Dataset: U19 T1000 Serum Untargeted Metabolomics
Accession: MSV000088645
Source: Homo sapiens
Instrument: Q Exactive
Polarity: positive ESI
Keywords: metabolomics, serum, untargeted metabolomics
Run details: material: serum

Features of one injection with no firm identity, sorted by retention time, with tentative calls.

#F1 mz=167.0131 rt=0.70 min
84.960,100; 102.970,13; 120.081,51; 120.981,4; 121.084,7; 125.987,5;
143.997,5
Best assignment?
Probably not a sample metabolite as such: calcium adduct ion, CaC5H7N2O2+. Estimated probability 0.86.

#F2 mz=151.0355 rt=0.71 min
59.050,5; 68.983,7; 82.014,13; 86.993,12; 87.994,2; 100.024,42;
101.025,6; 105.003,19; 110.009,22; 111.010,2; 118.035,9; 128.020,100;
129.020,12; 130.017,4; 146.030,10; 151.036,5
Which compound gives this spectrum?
Probably not a sample metabolite as such: magnesium adduct ion, MgC5H7N2O2+. Estimated probability 0.79.

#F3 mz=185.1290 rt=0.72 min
55.935,3; 84.960,25; 98.060,6 (C5H8NO+); 100.076,7 (C5H10NO+); 102.970,4; 114.957,3;
115.964,2; 116.972,4; 117.980,7; 125.108,27 (C7H13N2+); 125.987,2; 126.092,100 (C7H12NO+);
127.095,7; 128.951,2; 143.118,11 (C7H15N2O+); 143.997,3; 162.008,4; 163.941,4;
185.129,19 (C9H17N2O2+ precursor)
Annotation?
Tentatively N-[3-(2-oxopyrrolidin-1-yl)propyl]acetamide, CC(=O)NCCCN1CCCC1=O (C9H16N2O2, [M+H]+). Estimated probability 0.51.
Possible structures for C9H16N2O2 [M+H]+ (probability): N-[3-(2-oxopyrrolidin-1-yl)propyl]acetamide, CC(=O)NCCCN1CCCC1=O (51%); other (49%)

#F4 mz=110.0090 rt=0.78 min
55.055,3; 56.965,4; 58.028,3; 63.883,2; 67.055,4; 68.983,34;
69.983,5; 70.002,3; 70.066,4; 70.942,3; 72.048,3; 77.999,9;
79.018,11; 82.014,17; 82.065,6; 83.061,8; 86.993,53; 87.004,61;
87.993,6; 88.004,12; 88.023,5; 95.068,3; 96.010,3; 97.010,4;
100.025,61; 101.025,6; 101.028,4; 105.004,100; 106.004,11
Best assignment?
Probably not a sample metabolite as such: magnesium adduct ion, MgC3H4NO2+. Estimated probability 0.96.

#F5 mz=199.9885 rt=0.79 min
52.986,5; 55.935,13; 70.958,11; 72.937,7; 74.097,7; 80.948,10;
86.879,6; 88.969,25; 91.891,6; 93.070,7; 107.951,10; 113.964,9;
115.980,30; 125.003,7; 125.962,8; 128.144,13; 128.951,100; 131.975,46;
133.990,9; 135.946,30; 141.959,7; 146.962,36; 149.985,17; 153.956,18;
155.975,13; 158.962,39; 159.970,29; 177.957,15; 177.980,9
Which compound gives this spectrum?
Reads as inorganic or metal-containing ion. Estimated probability 0.80.

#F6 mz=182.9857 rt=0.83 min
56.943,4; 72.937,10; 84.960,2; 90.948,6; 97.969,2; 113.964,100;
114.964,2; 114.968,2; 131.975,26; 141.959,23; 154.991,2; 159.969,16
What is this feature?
Reads as inorganic or metal-containing ion. Estimated probability 0.80.

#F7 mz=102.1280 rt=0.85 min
56.965,3; 57.070,4 (C4H9+); 58.066,4 (C3H8N+); 60.045,2; 60.056,1; 70.013,1;
72.081,2 (C4H10N+); 74.097,13 (C4H12N+); 75.100,1; 79.018,1; 84.081,1; 84.960,6;
85.029,1; 85.065,1; 88.023,1; 97.008,1; 102.128,100 (C6H16N+ precursor)
Which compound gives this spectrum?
Likely formula C6H15N ([M+H]+, ion C6H16N+). Likely class: Organonitrogen compounds. Estimated probability 0.85.
Possible structures for C6H15N [M+H]+ (probability): Triethylamine, CCN(CC)CC (62%); other (38%)

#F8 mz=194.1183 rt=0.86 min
58.066,19 (C3H8N+); 83.930,5; 84.999,2; 89.060,8; 90.058,2; 91.126,3;
102.022,3; 105.033,3 (C7H5O+); 107.049,4 (C7H7O+); 109.959,3; 119.861,3; 120.045,6 (C7H6NO+);
121.029,26 (C7H5O2+); 125.964,5; 126.972,5; 130.017,6; 131.951,5; 135.044,54 (C8H7O2+);
138.067,3; 142.978,4; 144.983,4; 149.962,8; 170.974,6; 172.978,3;
181.226,3; 194.118,100 (C11H16NO2+ precursor)
Annotation?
Best ion formula, uncertain: C11H16NO2+. Estimated probability 0.64.
Possible structures for C11H15NO2 [M+H]+ (probability): 3-(dimethylamino)-1-(4-hydroxyphenyl)propan-1-one, CN(C)CCC(=O)c1ccc(O)cc1 (7%); 3,4-Methylenedioxy-N-methylamphetamine (MDMA), CNC(C)Cc1ccc2c(c1)OCO2 (5%); other (88%)

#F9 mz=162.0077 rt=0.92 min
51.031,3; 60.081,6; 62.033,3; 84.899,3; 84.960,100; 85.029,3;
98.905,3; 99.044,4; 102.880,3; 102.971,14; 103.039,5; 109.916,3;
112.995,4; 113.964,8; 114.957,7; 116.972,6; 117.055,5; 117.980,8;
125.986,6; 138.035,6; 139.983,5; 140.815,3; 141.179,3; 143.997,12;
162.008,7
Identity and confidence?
Reads as inorganic or metal-containing ion. Estimated probability 0.80.

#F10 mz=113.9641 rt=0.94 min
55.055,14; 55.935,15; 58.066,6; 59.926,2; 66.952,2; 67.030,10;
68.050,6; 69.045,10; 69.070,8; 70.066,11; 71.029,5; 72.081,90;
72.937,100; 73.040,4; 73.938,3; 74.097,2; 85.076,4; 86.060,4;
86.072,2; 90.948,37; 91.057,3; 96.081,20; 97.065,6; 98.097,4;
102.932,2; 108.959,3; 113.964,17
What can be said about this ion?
Probably not a sample metabolite as such: iron adduct ion, FeC2H4NO+. A better scan would help confirm this. Estimated probability 0.95.

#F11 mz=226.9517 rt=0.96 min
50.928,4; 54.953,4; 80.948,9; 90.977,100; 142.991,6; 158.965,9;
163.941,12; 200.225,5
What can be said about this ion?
Reads as inorganic or metal-containing ion. Estimated probability 0.80.

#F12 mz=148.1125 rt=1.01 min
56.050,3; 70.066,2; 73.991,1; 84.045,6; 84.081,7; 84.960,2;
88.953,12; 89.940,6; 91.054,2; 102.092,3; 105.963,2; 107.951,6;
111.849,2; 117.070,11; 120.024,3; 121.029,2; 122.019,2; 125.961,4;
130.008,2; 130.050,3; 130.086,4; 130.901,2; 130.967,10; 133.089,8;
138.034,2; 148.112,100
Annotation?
The ion is C10H14N+.

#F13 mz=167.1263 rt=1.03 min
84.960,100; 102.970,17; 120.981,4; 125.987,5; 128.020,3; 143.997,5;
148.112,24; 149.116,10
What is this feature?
The ion is C10H16NO+. The selected precursor is its M+1 isotope peak.

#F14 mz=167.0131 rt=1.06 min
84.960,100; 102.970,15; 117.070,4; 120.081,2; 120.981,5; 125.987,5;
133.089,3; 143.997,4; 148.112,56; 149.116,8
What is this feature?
Probably not a sample metabolite as such: calcium adduct ion, CaC5H7N2O2+. Estimated probability 0.77.

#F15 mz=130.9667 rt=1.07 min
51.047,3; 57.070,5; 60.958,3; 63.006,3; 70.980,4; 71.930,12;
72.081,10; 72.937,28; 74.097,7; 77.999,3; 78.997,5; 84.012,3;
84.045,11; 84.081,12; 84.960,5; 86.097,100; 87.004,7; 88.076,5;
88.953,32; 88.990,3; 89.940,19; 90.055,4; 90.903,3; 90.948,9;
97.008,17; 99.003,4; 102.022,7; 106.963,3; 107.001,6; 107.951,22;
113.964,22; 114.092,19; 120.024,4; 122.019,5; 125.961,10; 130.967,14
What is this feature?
Probably not a sample metabolite as such: iron adduct ion, FeC2H5NO2+. Estimated probability 0.97.

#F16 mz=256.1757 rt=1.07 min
84.960,6; 89.060,100 (C4H9O2+ (piece *CCOCCO)); 90.063,8; 133.086,69 (C6H13O3+ (piece *CCOCCOCCO)); 140.069,7; 152.105,5;
177.113,15 (C8H17O4+ (piece *CCOCCOCCOCCO)); 187.848,5; 195.123,6 (C8H19O5+ (piece *OCCOCCOCCOCCO)); 214.918,6; 216.951,11; 232.929,6;
239.149,66 (C10H23O6+); 250.939,12
What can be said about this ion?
[M+NH4]+ of C10H22O6, probably pentaethylene glycol, OCCOCCOCCOCCOCCO. Likely class: Organooxygen compounds. Estimated probability 0.89.
Possible structures for C10H22O6 [M+NH4]+ (probability): pentaethylene glycol, OCCOCCOCCOCCOCCO (89%); other (11%)
